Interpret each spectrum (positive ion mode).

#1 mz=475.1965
(69.0701 10) "C5H9+"
(109.1011 35) "C8H13+"
(127.1116 43) "C8H15O+"
(167.1042 27) "C8H16NaO2+"
(202.9620 7) "C4H4NaO6S+"
(220.9726 15) "C4H6NaO7S+"
(249.1094 100) "C12H18NaO4+"
(250.1127 6)
(329.0659 20) "C12H18NaO7S+"
(347.0769 17) "C12H20NaO8S+"
Call: Ion formula probably C20H36NaO9S+. Estimated probability 0.76. Eluted at 244 s.

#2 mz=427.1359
(167.0855 25) "C13H11+"
(251.1040 100) "C12H20KO3+"
(252.1075 8)
(283.1142 2)
(427.1363 21) "C18H28KO9+ (precursor)"
Call: C18H28KO9+; most likely C18H28O9 as [M+K]+. No structure assigned. This ion alone may not settle the call. Estimated probability 0.88. Eluted at 244 s.

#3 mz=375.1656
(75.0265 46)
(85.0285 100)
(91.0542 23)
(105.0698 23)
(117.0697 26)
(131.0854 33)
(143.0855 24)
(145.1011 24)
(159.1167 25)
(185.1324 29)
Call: Fragments with one fitting formula: 159.1167 C12H15+, 145.1011 C11H13+, 143.0855 C11H11+, 131.0854 C10H11+, 117.0697 C9H9+, 105.0698 C8H9+, 91.0542 C7H7+, 85.0285 C4H5O2+. Commonly read as 91.0542 (benzyl or tropylium), though other structures fit. Eluted at 245 s.

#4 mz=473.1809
(69.0702 32) "C5H9+"
(109.1011 55) "C8H13+"
(111.1167 10) "C8H15+"
(127.1117 64) "C8H15O+"
(167.1040 16) "C8H16NaO2+"
(221.1148 5) "C11H18NaO3+"
(249.1094 100) "C12H18NaO4+"
(250.1127 7)
(329.0658 25) "C12H18NaO7S+"
(347.0769 13) "C12H20NaO8S+"
Call: C20H34NaO9S+; most likely C20H34O9S as [M+Na]+. No structure assigned. Estimated probability 0.82. Eluted at 248 s.
Structure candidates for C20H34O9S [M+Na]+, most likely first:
  0.11 1,4-bis(2-acetylhexoxy)-1,4-dioxobutane-2-sulfonic acid, CCCCC(COC(=O)CC(C(=O)OCC(CCCC)C(C)=O)S(=O)(=O)O)C(C)=O
  0.06 1,4-bis(2-ethylhexanoyloxy)-1,4-dioxobutane-2-sulfonic acid, CCCCC(CC)C(=O)OC(=O)CC(C(=O)OC(=O)C(CC)CCCC)S(=O)(=O)O
  0.03 CCCCCCCC(=O)OC(=O)CC(C(=O)OC(=O)CCCCCCC)S(=O)(=O)O (in silico)
  0.80 not listed

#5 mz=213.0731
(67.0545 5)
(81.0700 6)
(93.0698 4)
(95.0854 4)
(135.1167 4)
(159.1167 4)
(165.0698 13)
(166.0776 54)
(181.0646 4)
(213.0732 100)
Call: Tentative formulas, best first: C14H13S+ (70% of fragment height). Assuming C14H13S+: fragment formulas: 165.0698 C13H9+, 93.0698 C7H9+, 81.0700 C6H9+, 67.0545 C5H7+. Precursor loses CH4S to 165.0698. Eluted at 251 s.

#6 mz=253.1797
(85.0284 100) "C4H5O2+"
(95.0857 31) "C7H11+"
(107.0855 38) "C8H11+"
(119.0854 31) "C9H11+"
(133.1011 43) "C10H13+"
(147.1165 47) "C11H15+"
(173.1322 40) "C13H17+ (C2H8O3 lost)"
(211.1078 47)
(235.1323 34)
(235.1695 65) "C15H23O2+ (H2O lost)"
Call: C15H25O3+; most likely C15H24O3 as [M+H]+. No structure assigned. Estimated probability 0.87. Eluted at 255 s.

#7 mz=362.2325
(81.0701 9) "C6H9+"
(85.0286 8) "C4H5O2+"
(95.0854 8) "C7H11+"
(123.1169 8) "C9H15+"
(149.0962 100) "C10H13O+"
(175.1112 7) "C12H15O+"
(189.1272 29) "C13H17O+"
(209.1356 7)
(287.1999 25) "C19H27O2+ (C2H5NO2 lost)"
(344.1875 12)
Call: Ion formula probably C21H32NO4+. Estimated probability 0.83. Eluted at 255 s.

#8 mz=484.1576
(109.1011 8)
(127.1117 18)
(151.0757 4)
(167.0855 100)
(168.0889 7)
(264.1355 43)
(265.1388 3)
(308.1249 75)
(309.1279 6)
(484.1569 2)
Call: Precursor loses C6H8O6 to 308.1249. Fragments with one fitting formula: 127.1117 C8H15O+, 109.1011 C8H13+. Eluted at 257 s.

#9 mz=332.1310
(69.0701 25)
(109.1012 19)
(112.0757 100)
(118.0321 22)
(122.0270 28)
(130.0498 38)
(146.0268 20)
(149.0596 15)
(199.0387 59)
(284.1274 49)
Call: Tentative formulas, best first: C18H22NO3S+ (100% of fragment height). The first would be C18H21NO3S as [M+H]+. Assuming C18H22NO3S+: fragment formulas: 284.1274 C17H18NO3+, 199.0387 C12H7O3+, 149.0596 C9H9O2+, 146.0268 C5H8NO2S+, 130.0498 C5H8NO3+, 122.0270 C3H8NO2S+, 118.0321 C4H8NOS+, 112.0757 C6H10NO+, 109.1012 C8H13+, 69.0701 C5H9+. Precursor loses CH4S to 284.1274. Eluted at 258 s.

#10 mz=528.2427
(61.0400 100)
(141.0181 8) "C6H5O4+"
(179.0701 6) "C10H11O3+"
(215.1794 7) "C16H23+"
(255.2104 55) "C19H27+"
(256.2137 19)
(273.2207 27) "C19H29O+"
(274.2241 9)
(291.2311 6) "C19H31O2+"
(317.1742 47) "C19H25O4+"
Call: C25H38NO11+; most likely C25H34O11 as [M+NH4]+. No structure assigned. Estimated probability 0.91. Eluted at 271 s.

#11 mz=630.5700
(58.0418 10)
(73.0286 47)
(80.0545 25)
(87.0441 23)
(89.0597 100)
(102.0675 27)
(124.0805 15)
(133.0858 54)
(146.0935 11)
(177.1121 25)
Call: Fragments with one fitting formula: 133.0858 C6H13O3+, 89.0597 C4H9O2+, 87.0441 C4H7O2+, 73.0286 C3H5O2+. Commonly read as 133.0858 (polyethylene glycol unit), 89.0597 (polyethylene glycol unit), though other structures fit. Eluted at 288 s.

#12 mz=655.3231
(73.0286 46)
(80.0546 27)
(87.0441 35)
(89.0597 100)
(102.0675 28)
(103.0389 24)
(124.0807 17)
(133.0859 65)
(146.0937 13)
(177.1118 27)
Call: Fragments with one fitting formula: 133.0859 C6H13O3+, 103.0389 C4H7O3+, 89.0597 C4H9O2+, 87.0441 C4H7O2+, 73.0286 C3H5O2+. Commonly read as 133.0859 (polyethylene glycol unit), 89.0597 (polyethylene glycol unit), though other structures fit. Eluted at 291 s.

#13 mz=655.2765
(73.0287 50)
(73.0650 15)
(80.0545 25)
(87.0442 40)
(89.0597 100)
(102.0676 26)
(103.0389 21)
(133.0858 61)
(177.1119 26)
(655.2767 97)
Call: Fragments with one fitting formula: 133.0858 C6H13O3+, 103.0389 C4H7O3+, 89.0597 C4H9O2+, 87.0442 C4H7O2+, 73.0650 C4H9O+, 73.0287 C3H5O2+. Commonly read as 133.0858 (polyethylene glycol unit), 89.0597 (polyethylene glycol unit), though other structures fit. Eluted at 297 s.

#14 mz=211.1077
(68.0498 1) "C4H6N+"
(70.0654 22) "C4H8N+"
(86.0601 16) "C4H8NO+"
(98.0600 6) "C5H8NO+"
(114.0550 6) "C5H8NO2+ (C5H7NO lost)"
(150.9356 1)
(164.0816 1)
(168.9462 3)
(194.0921 1)
(211.1078 100) "C10H15N2O3+ (precursor)"
Call: Tentatively Cyclic-Pro-hyp, O=C1C2CC(O)CN2C(=O)C2CCCN12 or a related isomer (C10H14N2O3, [M+H]+). Likely class: Carboxylic acids and derivatives. Estimated probability 0.61. Eluted at 298 s.
Structure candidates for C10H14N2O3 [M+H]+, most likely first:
  0.61 Cyclic-Pro-hyp, O=C1C2CC(O)CN2C(=O)C2CCCN12
  0.39 not listed

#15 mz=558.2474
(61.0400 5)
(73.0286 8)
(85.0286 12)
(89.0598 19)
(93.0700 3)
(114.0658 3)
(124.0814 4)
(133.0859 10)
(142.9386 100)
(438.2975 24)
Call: Fragments with one fitting formula: 133.0859 C6H13O3+, 89.0598 C4H9O2+, 85.0286 C4H5O2+, 73.0286 C3H5O2+. Commonly read as 89.0598 (polyethylene glycol unit), though other structures fit. Eluted at 301 s.

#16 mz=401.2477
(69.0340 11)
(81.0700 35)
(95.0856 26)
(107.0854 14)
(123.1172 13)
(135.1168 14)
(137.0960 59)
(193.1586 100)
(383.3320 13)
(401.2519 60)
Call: Tentative formulas, best first: C28H33O2+ (85% of fragment height). Assuming C28H33O2+: assigned ions: 193.1586 C13H21O+, 137.0960 C9H13O+, 135.1168 C10H15+, 123.1172 C9H15+, 107.0854 C8H11+, 95.0856 C7H11+, 81.0700 C6H9+, 69.0340 C4H5O+. Eluted at 303 s.

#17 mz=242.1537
(114.0661 6)
(116.9747 10)
(132.9696 25)
(150.9802 10)
(160.9645 30)
(167.0856 100) "C13H11+ (C3H9NO lost)"
(168.0574 5)
(168.0889 6)
(178.9750 37)
(191.9840 4)
Call: Ion formula probably C16H20NO+. Estimated probability 0.65. Eluted at 303 s.

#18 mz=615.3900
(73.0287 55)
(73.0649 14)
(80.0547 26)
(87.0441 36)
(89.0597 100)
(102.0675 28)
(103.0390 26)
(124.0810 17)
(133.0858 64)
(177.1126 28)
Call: Fragments with one fitting formula: 133.0858 C6H13O3+, 103.0390 C4H7O3+, 89.0597 C4H9O2+, 87.0441 C4H7O2+, 73.0649 C4H9O+, 73.0287 C3H5O2+. Commonly read as 133.0858 (polyethylene glycol unit), 89.0597 (polyethylene glycol unit), though other structures fit. Eluted at 310 s.

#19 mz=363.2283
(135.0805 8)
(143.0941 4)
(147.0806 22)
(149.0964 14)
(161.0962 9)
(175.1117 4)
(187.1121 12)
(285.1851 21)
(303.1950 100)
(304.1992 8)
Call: Tentative formulas, best first: C20H31N2O4+ (92% of fragment height). Fragments with one fitting formula: 149.0964 C10H13O+, 135.0805 C9H11O+. Eluted at 312 s.

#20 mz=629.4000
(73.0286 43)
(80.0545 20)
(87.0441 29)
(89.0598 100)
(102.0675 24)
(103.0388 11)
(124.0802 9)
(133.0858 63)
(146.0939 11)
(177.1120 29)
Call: Tentative formulas, best first: C32H57N2O10+ (73% of fragment height); C35H58NaO8+ (73% of fragment height). Fragments with one fitting formula: 133.0858 C6H13O3+, 103.0388 C4H7O3+, 89.0598 C4H9O2+, 87.0441 C4H7O2+, 73.0286 C3H5O2+. Commonly read as 133.0858 (polyethylene glycol unit), 89.0598 (polyethylene glycol unit), though other structures fit. Eluted at 318 s.

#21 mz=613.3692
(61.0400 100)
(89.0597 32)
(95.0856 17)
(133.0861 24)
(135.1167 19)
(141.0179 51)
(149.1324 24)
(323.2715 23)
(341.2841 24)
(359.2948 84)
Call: Fragments with one fitting formula: 149.1324 C11H17+, 135.1167 C10H15+, 133.0861 C6H13O3+, 95.0856 C7H11+, 89.0597 C4H9O2+. Commonly read as 133.0861 (polyethylene glycol unit), 89.0597 (polyethylene glycol unit), though other structures fit. Eluted at 328 s.

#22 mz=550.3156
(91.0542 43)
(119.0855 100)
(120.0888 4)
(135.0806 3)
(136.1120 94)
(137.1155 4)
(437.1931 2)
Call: Fragments with one fitting formula: 136.1120 C9H14N+, 119.0855 C9H11+, 91.0542 C7H7+. Commonly read as 91.0542 (benzyl or tropylium), though other structures fit. Eluted at 328 s.

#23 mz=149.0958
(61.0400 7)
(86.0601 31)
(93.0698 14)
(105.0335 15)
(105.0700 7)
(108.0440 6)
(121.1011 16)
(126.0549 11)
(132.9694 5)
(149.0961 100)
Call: Ion formula probably C10H13O+. May be an in-source fragment. Eluted at 329 s.

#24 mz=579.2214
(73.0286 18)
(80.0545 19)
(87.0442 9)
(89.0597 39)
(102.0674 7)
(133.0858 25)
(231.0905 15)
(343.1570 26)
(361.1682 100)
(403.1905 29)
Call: Precursor loses C6H8O6 to 403.1905. Fragments with one fitting formula: 133.0858 C6H13O3+, 89.0597 C4H9O2+, 87.0442 C4H7O2+, 73.0286 C3H5O2+. Commonly read as 133.0858 (polyethylene glycol unit), 89.0597 (polyethylene glycol unit), though other structures fit. Eluted at 332 s.

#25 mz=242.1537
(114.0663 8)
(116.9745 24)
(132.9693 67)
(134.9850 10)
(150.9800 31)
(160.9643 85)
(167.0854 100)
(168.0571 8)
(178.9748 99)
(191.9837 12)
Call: Ion formula probably C16H20NO+. Much of the strong signal is not assigned to this ion. Eluted at 335 s.

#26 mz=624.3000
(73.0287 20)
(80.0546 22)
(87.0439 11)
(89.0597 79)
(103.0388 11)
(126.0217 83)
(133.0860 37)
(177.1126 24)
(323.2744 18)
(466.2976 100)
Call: Fragments with one fitting formula: 133.0860 C6H13O3+, 103.0388 C4H7O3+, 89.0597 C4H9O2+, 87.0439 C4H7O2+, 73.0287 C3H5O2+. Commonly read as 133.0860 (polyethylene glycol unit), 89.0597 (polyethylene glycol unit), though other structures fit. Eluted at 337 s.

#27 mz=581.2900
(73.0286 31) "C3H5O2+"
(80.0546 12)
(87.0438 12) "C4H7O2+"
(89.0597 62) "C4H9O2+"
(103.0390 9) "C4H7O3+"
(126.0219 65) "C2H8NO3S+"
(133.0858 27) "C6H13O3+"
(341.2846 8) "C24H37O+"
(466.2992 100)
(467.2973 11) "C22H47N2O4S2+"
Call: Ion formula probably C26H49N2O8S2+. A better scan would help confirm this. Estimated probability 0.59. Eluted at 339 s.
Structure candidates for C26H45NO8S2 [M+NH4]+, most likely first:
  0.41 taurolithocholate sulfate, CC(CCC(=O)NCCS(=O)(=O)O)C1CCC2C3CCC4CC(OS(=O)(=O)O)CCC4(C)C3CCC12C
  0.59 not listed

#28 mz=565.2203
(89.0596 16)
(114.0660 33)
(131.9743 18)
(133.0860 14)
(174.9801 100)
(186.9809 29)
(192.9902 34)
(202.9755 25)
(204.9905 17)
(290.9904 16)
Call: Fragments with one fitting formula: 133.0860 C6H13O3+, 114.0660 C4H8N3O+, 89.0596 C4H9O2+. Commonly read as 89.0596 (polyethylene glycol unit), though other structures fit. Eluted at 347 s.

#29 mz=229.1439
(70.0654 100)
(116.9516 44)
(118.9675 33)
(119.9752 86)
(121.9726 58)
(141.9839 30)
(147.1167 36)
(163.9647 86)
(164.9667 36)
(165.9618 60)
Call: Fragments with one fitting formula: 70.0654 C4H8N+. Commonly read as 70.0654 (proline immonium), though other structures fit. Eluted at 445 s.

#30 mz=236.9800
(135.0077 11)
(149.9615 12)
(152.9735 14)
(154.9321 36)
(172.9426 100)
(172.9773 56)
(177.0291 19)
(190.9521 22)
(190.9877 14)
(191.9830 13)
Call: Likely inorganic or metal-containing ion. Estimated probability 0.65. Eluted at 470 s.

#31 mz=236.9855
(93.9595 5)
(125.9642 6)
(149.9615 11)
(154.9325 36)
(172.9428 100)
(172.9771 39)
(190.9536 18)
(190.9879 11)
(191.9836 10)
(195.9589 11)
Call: Likely inorganic or metal-containing ion. Estimated probability 0.80. Eluted at 501 s.

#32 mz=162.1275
(91.0542 100) "C7H7+ (C4H9N lost)"
(92.0573 4)
(105.0334 11)
(119.0854 42) "C9H11+ (C2H5N lost)"
(121.0757 3)
(122.0711 4)
(135.0912 3)
(144.0653 3)
(162.1260 19) "C11H16N+ (precursor)"
Call: Ion formula probably C11H16N+. This spectrum alone may not be enough to confirm it. Estimated probability 0.84. Eluted at 551 s.

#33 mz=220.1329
(55.0755 3)
(80.9482 8)
(84.0808 100) "C5H10N+"
(90.0548 26) "C3H8NO2+"
(105.0336 5) "C7H5O+"
(177.1131 5)
(178.1101 6)
(220.1328 45) "C13H18NO2+ (precursor)"
Call: C13H18NO2+; most likely C13H17NO2 as [M+H]+. No structure assigned. Estimated probability 0.90. Eluted at 570 s.

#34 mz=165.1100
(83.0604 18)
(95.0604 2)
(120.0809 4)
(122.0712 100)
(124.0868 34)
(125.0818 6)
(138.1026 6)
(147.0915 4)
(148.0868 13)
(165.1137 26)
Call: Fragments with one fitting formula: 83.0604 C4H7N2+. Eluted at 623 s.

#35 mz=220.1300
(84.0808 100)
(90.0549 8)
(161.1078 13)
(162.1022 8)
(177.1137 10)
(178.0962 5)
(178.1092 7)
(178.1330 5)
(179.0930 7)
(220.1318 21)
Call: Fragments with one fitting formula: 162.1022 C9H12N3+, 90.0549 C3H8NO2+, 84.0808 C5H10N+. Commonly read as 84.0808 (lysine or pipecolate immonium), though other structures fit. Eluted at 704 s.

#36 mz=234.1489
(84.0809 100) "C5H10N+"
(132.9690 8)
(149.9960 8)
(152.9324 10)
(168.9460 10)
(170.9432 32)
(187.9995 13)
(193.9299 8)
(206.0109 9)
(234.1487 30) "C14H20NO2+ (precursor)"
Call: Ion formula probably C14H20NO2+. This spectrum alone may not be enough to confirm it. Estimated probability 0.68. Eluted at 740 s.

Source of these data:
Species: Homo sapiens
Mass spectrometer: Q Exactive
Study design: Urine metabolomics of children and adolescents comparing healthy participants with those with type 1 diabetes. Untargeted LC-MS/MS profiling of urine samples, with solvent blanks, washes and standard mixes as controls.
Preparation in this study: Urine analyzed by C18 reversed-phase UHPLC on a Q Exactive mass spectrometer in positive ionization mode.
Material: urine
Clinical group: type 1 diabetes
Method: C18 RP-UHPLC positive mode, Q Exactive
Data set: SEED Grants - - Urine
